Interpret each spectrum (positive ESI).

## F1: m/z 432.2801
strong (>30%): 89.060 [C4H9O2+] 133.086 [C6H13O3+]
medium (5-30%): 87.044 [C4H7O2+] 177.112 [C8H17O4+] 415.253 [C18H39O10+ loss of NH3]
weak (<5%): 221.138 [C10H21O5+] 416.257
[M+NH4]+ of C18H38O10, probably Nonaethylene glycol, OCCOCCOCCOCCOCCOCCOCCOCCOCCO. Likely class: Organooxygen compounds. (p = 0.88). RT = 172 s.
Candidates for C18H38O10 [M+NH4]+, with the chance of each: Nonaethylene glycol, OCCOCCOCCOCCOCCOCCOCCOCCOCCO: 88%; something else: 12%

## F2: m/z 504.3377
strong (>30%): 89.060 [C4H9O2+] 133.086 [C6H13O3+] 177.112 [C8H17O4+] 459.279 [C20H43O11+ loss of C2H7N]
medium (5-30%): 87.044 [C4H7O2+] 131.049 [C9H7O+] 181.050 [C9H9O4+] 221.138 [C10H21O5+] 460.283 504.338 [C22H50NO11+ precursor]
weak (<5%): 131.070 [C6H11O3+] 163.075 283.174 371.227
Tentatively CCOCCOCCOCCOCCOCCOCCOCCOCCOCCOCCO (C22H46O11, [M+NH4]+). (p = 0.63). RT = 181 s.
Candidates for C22H46O11 [M+NH4]+, with the chance of each: CCOCCOCCOCCOCCOCCOCCOCCOCCOCCOCCO: 63%; OCCOCCOCCOCCOCCCCOCCOCCOCCOCCOCCO: 3%; something else: 34%

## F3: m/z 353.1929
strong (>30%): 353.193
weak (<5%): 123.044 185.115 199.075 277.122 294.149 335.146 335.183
Best ion formula, uncertain: C17H30NaO6+. A better scan would help confirm this. RT = 168 s

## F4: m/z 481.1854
strong (>30%): 137.060 [C8H9O2+]
medium (5-30%): 138.063 265.086 [C17H13O3+] 285.112 [C17H17O4+] 297.112 [C18H17O4+] 315.122 [C18H19O5+]
weak (<5%): 271.096
Best ion formula, uncertain: C27H29O8+. (p = 0.86). RT = 176 s

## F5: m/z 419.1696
strong (>30%): 147.047 167.070 [C9H11O3+] 315.086 [C17H15O6+] 330.109 [C18H18O6+•]
medium (5-30%): 95.016 145.068 189.094 205.086 [C12H13O3+] 217.086 [C13H13O3+] 247.097 [C14H15O4+] 331.114 343.117 [C19H19O6+ loss of C3H8O2] 383.148 [C22H23O6+ loss of 2 H2O] 401.159 [C22H25O7+ loss of H2O]
[M+H]+ of C22H26O8; probably syringaresinol, COc1cc(C2OCC3C(c4cc(OC)c(O)c(OC)c4)OCC23)cc(OC)c1O or a near isomer. (p = 0.78). RT = 182 s.
Candidates for C22H26O8 [M+H]+, with the chance of each: syringaresinol, COc1cc(C2OCC3C(c4cc(OC)c(O)c(OC)c4)OCC23)cc(OC)c1O: 42%; something else: 58%

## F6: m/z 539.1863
strong (>30%): 181.049 [C9H9O4+] 479.246 539.188 [C27H32NaO10+ precursor]
medium (5-30%): 175.036 [C8H8NaO3+]
weak (<5%): 182.053 199.060 [C9H11O5+] 325.092 [C15H17O8+] 480.249 491.167 [C26H28NaO8+ loss of CH4O2]
C27H32NaO10+; most likely C27H32O10 as [M+Na]+. No structure assigned. (p = 0.72). RT = 170 s.
Candidates for C27H32O10 [M+Na]+, with the chance of each: COc1cc(C(O)C(CO)Oc2ccc(C(O)C(CO)c3ccc(O)c(OC)c3)cc2OC)ccc1O: 24%; something else: 76%

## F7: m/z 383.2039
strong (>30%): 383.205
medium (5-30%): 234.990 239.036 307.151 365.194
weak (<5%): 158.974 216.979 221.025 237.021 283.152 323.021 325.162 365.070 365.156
C18H32NaO7+; most likely C18H32O7 as [M+Na]+. No structure assigned. RT = 169 s

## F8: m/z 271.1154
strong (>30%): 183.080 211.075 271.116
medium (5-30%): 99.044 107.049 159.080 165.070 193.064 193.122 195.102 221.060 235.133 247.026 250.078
Ion formula C11H20NaO6+; adduct and structure open. This ion alone may not settle the call. Much of the strong signal is not assigned to this ion. RT = 174 s

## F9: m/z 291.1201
strong (>30%): 291.120 [C14H20NaO5+ precursor]
medium (5-30%): 123.044 [C7H7O2+] 139.039 [C7H7O3+]
weak (<5%): 99.044 [C5H7O2+] 109.065 [C7H9O+] 111.080 [C7H11O+] 135.080 [C9H11O+] 147.044 [C9H7O2+] 149.021 [C6H6NaO3+] 163.112 [C11H15O+] 165.055 [C9H9O3+] 165.089 [C8H14NaO2+] 209.153 251.126
C14H20NaO5+; most likely C14H20O5 as [M+Na]+. No structure assigned. (p = 0.89). RT = 186 s

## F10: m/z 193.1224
strong (>30%): 105.070 [C8H9+ loss of C4H8O2] 133.065 [C9H9O+ loss of C3H8O] 147.117 [C11H15+ loss of CH2O2] 161.060 175.112 [C12H15O+ loss of H2O]
medium (5-30%): 107.085 [C8H11+ loss of C4H6O2] 119.085 [C9H11+ loss of C3H6O2] 133.101 [C10H13+ loss of C2H4O2] 135.080 [C9H11O+ loss of C3H6O] 147.080 [C10H11O+ loss of C2H6O] 153.054 157.101 [C12H13+ loss of 2 H2O] 175.075 193.122 [C12H17O2+ precursor]
Ion formula C12H17O2+; adduct and structure open. (p = 0.99). RT = 170 s.
Candidates for C12H16O2 [M+H]+, with the chance of each: Senkyunolide A, CCCCC1OC(=O)C2=C1CCC=C2: 11%; something else: 89%

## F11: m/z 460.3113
strong (>30%): 89.060 [C4H9O2+] 133.086 [C6H13O3+] 177.112 [C8H17O4+] 415.253 [C18H39O10+ loss of C2H7N] 460.311 [C20H46NO10+ precursor]
medium (5-30%): 87.044 [C4H7O2+] 221.138 [C10H21O5+] 327.201 [C14H31O8+] 416.257
weak (<5%): 134.089 283.174 371.227 [C16H35O9+ loss of C4H11NO]
Tentatively PEG-10EO, CCOCCOCCOCCOCCOCCOCCOCCOCCOCCO (C20H42O10, [M+NH4]+). Likely class: Organooxygen compounds. (p = 0.55). RT = 172 s.
Candidates for C20H42O10 [M+NH4]+, with the chance of each: PEG-10EO, CCOCCOCCOCCOCCOCCOCCOCCOCCOCCO: 55%; something else: 45%

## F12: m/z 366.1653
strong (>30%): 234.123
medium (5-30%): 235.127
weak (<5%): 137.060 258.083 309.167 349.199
Precursor loses C5H8O4 to 234.123. Candidate ion formulas, none certain: C17H24N3O6+ 0.66. The first would be C17H23N3O6 as [M+H]+. Assuming C17H24N3O6+: main product ions: 234.123 C12H16N3O2+, 137.060 C8H9O2+. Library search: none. RT = 175 s

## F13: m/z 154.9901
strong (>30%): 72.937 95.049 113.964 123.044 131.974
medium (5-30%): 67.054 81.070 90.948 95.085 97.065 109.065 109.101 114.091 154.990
Reads as iron adduct ion (FeC4H7N2O+). (p = 0.89). RT = 186 s

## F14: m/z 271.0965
strong (>30%): 183.080 [C13H11O+ loss of C3H4O3] 211.075 [C14H11O2+ loss of C2H4O2] 271.096 [C16H15O4+ precursor]
medium (5-30%): 91.054 [C7H7+] 99.044 [C5H7O2+] 119.049 [C8H7O+] 123.044 [C7H7O2+] 153.070 [C12H9+] 155.086 [C12H11+] 165.070 [C13H9+] 193.064 [C14H9O+ loss of C2H6O3] 212.081 221.060 [C15H9O2+ loss of CH6O2] 239.070 [C15H11O3+ loss of CH4O]
[M+H]+ of C16H14O4; a weak lead is COc1cc(C=Cc2ccc(O)c(C=O)c2)ccc1O or something close to it. Likely class: Stilbenes. (p = 0.51). RT = 189 s.
Candidates for C16H14O4 [M+H]+, with the chance of each: COc1cc(C=Cc2ccc(O)c(C=O)c2)ccc1O: 12%; COc1cc(C=Cc2ccc(O)cc2)cc(C=O)c1O (in silico): 5%; something else: 83%

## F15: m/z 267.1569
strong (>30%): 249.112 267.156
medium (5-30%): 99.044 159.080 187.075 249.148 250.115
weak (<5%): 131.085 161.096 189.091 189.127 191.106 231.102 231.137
Low-mass fragments fit 99.044 C5H7O2+. No confident formula. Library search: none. RT = 186 s

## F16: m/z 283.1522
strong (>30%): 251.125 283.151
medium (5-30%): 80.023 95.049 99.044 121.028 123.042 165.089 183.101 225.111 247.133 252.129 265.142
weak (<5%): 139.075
Precursor loses H2O to 265.142, CH4O to 251.125. Low-mass fragments fit 99.044 C5H7O2+, 95.049 C6H7O+. Candidate ion formulas, none certain: C13H24NaO5+ 0.16. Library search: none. RT = 184 s

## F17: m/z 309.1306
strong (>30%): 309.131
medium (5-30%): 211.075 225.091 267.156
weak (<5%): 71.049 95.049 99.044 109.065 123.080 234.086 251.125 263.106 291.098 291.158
Ion formula C14H22NaO6+; adduct and structure open. A better scan would help confirm this. RT = 179 s

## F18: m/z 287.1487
strong (>30%): 113.060 [C6H9O2+] 163.075 167.070 [C9H11O3+] 195.101 [C11H15O3+ loss of C3H8O3] 213.112 [C11H17O4+ loss of C3H6O2]
medium (5-30%): 69.034 [C4H5O+] 84.044 107.049 [C7H7O+] 135.080 [C9H11O+] 168.074 207.138 [C13H19O2+ loss of CH4O4] 211.096 [C11H15O4+ loss of C3H8O2] 219.081
weak (<5%): 287.147 [C14H23O6+ precursor]
Best ion formula, uncertain: C14H23O6+. (p = 0.64). RT = 175 s.
Candidates for C14H22O6 [M+H]+, with the chance of each: C=C(C)C(=O)OCCOCCOCCOC(=O)C(=C)C: 11%; something else: 89%

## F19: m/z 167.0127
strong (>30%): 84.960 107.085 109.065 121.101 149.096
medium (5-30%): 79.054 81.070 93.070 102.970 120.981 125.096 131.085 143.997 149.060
Reads as calcium adduct ion (CaC5H7N2O2+). (p = 0.54). RT = 189 s

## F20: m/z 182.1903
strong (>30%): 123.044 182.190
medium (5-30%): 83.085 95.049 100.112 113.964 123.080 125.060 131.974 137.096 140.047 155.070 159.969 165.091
Best ion formula, uncertain: C12H24N+. RT = 188 s

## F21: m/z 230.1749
strong (>30%): 184.169 [C11H22NO+ loss of CH2O2]
medium (5-30%): 83.087 111.080 [C7H11O+] 175.096 185.173 213.111 230.175 [C12H24NO3+ precursor]
weak (<5%): 99.045 113.060 153.018 157.086 [C8H13O3+ loss of C4H11N] 166.159 [C11H20N+ loss of CH2O2 + H2O] 171.117 189.089
Best ion formula, uncertain: C12H24NO3+. This spectrum alone may not be enough to confirm it. (p = 0.84). RT = 175 s

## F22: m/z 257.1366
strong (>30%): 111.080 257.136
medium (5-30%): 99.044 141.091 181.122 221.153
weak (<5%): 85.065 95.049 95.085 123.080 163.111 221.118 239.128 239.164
Low-mass fragments fit 163.111 C11H15O+, 141.091 C8H13O2+, 123.080 C8H11O+, 111.080 C7H11O+, 99.044 C5H7O2+, 95.085 C7H11+, 95.049 C6H7O+, 85.065 C5H9O+. Candidate ion formulas, none certain: C11H22NaO5+ 0.10. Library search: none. RT = 176 s

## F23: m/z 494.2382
strong (>30%): 133.065 [C9H9O+] 279.138 297.148 [C19H21O3+]
medium (5-30%): 85.028 [C4H5O2+] 107.049 [C7H7O+] 131.049 [C9H7O+] 145.049 [C6H9O4+] 177.091 [C11H13O2+] 211.075 [C14H11O2+] 225.091 [C15H13O2+] 237.091 [C16H13O2+] 280.141 296.136 298.152
C25H36NO9+; most likely C25H32O9 as [M+NH4]+. No structure assigned. (p = 0.96). RT = 177 s

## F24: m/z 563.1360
strong (>30%): 563.135 [C24H28NaO14+ precursor]
medium (5-30%): 221.042 [C9H10NaO5+] 365.084 [C15H18NaO9+]
weak (<5%): 167.031 181.049 [C9H9O4+] 203.032 [C9H8NaO4+] 220.034 366.086 372.120 521.128 [C24H25O13+ loss of H3NaO] 522.133
[M+Na]+ of C24H28O14; a weak lead is COc1cc(C(=O)OCC2OC(Oc3c(OC)cc(C(=O)O)cc3OC)C(O)C(O)C2O)cc(OC)c1O or something close to it. Likely class: Tannins. (p = 0.52). RT = 184 s.
Candidates for C24H28O14 [M+Na]+, with the chance of each: COc1cc(C(=O)OCC2OC(Oc3c(OC)cc(C(=O)O)cc3OC)C(O)C(O)C2O)cc(OC)c1O: 40%; COc1cc(C(=O)OCC2OC(OC(=O)c3cc(OC)c(O)c(OC)c3)C(O)C(O)C2O)cc(OC)c1O: 16%; something else: 44%

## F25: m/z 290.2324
strong (>30%): 123.044 [C7H7O2+] 127.075 [C7H11O2+] 139.039 193.062 209.153 [C13H21O2+ loss of C2H11NO2] 250.078
medium (5-30%): 99.044 [C5H7O2+] 107.049 [C7H7O+] 147.044 153.091 [C9H13O2+] 165.055 184.057 237.112 255.122
Best ion formula, uncertain: C15H32NO4+. (p = 0.56). RT = 171 s

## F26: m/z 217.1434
strong (>30%): 55.055 [C4H7+] 97.101 [C7H13+] 125.096 [C8H13O+ loss of C3H8O3] 217.143 [C11H21O4+ precursor]
medium (5-30%): 57.034 [C3H5O+] 67.054 [C5H7+] 69.070 [C5H9+] 79.054 [C6H7+] 81.070 [C6H9+] 83.085 [C6H11+] 107.085 [C8H11+] 143.107 [C8H15O2+ loss of C3H6O2]
weak (<5%): 83.049 [C5H7O+] 176.972
A weak lead: MG 8:0;O, C11H22O5, [M+H-H2O]+. (p = 0.78). RT = 177 s

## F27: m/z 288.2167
strong (>30%): 99.044 [C5H7O2+] 113.060 [C6H9O2+] 219.081
medium (5-30%): 59.049 [C3H7O+] 114.063 135.044 [C8H7O2+] 139.039 [C7H7O3+] 149.096 [C10H13O+] 167.070 167.107 199.133 [C11H19O3+ loss of C4H11NO] 207.138 [C13H19O2+ loss of C2H11NO2] 225.148 [C13H21O3+ loss of C2H9NO] 237.091
Best ion formula, uncertain: C15H30NO4+. A better scan would help confirm this. (p = 0.69). RT = 173 s

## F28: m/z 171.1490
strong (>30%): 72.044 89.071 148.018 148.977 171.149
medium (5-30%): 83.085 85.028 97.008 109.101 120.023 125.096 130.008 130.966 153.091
Ion formula C9H19N2O+; adduct and structure open. A better scan would help confirm this. RT = 166 s

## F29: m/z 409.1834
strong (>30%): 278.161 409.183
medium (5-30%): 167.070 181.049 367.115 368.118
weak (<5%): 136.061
Best ion formula, uncertain: C19H30NaO8+. RT = 179 s

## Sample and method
Source given for the study: built environment
Mass spectrometer: Q Exactive
Setting: office building
Material: plastic surface swab
Extract: 50% ethanol
Surface location: counter top
Method: C18 positive ESI Q Exactive Plus
Title: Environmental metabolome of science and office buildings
